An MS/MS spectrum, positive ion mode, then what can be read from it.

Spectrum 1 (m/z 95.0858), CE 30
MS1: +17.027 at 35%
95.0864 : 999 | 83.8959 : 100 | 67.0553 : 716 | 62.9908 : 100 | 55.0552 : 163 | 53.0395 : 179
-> Composition C7H11+; not identified further. This scan alone may not settle the call. Confidence 0.98. Observed at 0.1 min.
Fragment ions: m/z 53.0395 C4H5+ loss of C3H6 | m/z 55.0552 C4H7+ loss of C3H4 | m/z 67.0553 C5H7+ loss of C2H4 | m/z 95.0864 C7H11+ (precursor)
Ranked candidates for C7H12O [M+H-H2O]+: 2E,4Z-Heptadien-1-ol, CCC=CC=CCO, p=12% | something else, p=88%

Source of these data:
Sample origin: Homo sapiens
Instrument: Agilent 6545 QTOF
Strain: MDA-MB-231
Material: breast cancer cells
Extract: 80% methanol
Genotype: KDM2B knockdown (shKDM2B)
Run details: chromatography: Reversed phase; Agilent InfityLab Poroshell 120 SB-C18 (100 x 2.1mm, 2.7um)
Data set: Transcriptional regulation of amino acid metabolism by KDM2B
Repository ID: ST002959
